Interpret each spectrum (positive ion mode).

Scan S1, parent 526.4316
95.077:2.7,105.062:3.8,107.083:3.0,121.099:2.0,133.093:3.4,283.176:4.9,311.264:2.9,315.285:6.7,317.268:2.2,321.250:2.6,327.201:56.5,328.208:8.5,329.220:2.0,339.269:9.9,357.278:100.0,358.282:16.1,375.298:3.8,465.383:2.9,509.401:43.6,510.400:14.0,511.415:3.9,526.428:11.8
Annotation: Ion formula probably C27H60NO8+. The call may need more than this one scan. RT = 27.7 min

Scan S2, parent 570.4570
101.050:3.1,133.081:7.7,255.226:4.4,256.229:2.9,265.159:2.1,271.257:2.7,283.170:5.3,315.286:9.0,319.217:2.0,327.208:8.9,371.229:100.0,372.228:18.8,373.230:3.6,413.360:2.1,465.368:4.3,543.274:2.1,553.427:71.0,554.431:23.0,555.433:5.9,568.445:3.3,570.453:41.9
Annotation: Ion C29H64NO9+, likely [M+NH4]+ of C29H60O9; structure open. RT = 28.2 min

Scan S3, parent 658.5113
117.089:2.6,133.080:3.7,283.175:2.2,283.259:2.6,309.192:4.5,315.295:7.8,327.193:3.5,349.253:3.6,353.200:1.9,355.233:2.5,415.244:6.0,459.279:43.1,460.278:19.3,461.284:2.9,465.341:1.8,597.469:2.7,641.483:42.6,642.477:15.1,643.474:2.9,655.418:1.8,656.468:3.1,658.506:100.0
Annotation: Ion formula probably C33H72NO11+. The call may need more than this one scan. RT = 28.0 min.
Fragment ions: 658.506 = C33H72NO11+ precursor | 642.477 = C32H68NO11+ (CH4 lost) | 641.483 = C33H69O11+ (NH3 lost) | 460.278 = C19H42NO11+ (C14H30 lost) | 459.279 = C20H43O11+ (C13H29N lost) | 355.233 = C16H35O8+ | 349.253 = C25H33O+ | 327.193 = C21H27O3+ | 309.192 = C14H29O7+ | 283.175 = C12H27O7+

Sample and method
Organism: Niallia circulans
Mass spectrometer: micrOTOF-Q II
Study design: Marine bacterial isolates were grown in A1 liquid medium and extracted with ethyl acetate for molecular networking. The runs cover different isolates plus a medium control.
Preparation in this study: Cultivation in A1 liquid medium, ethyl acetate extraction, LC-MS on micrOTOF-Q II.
Medium: A1 liquid medium
Extract: ethyl acetate
Material: culture extract
Project: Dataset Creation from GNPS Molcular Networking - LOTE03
Keywords: Marine, Bacteria
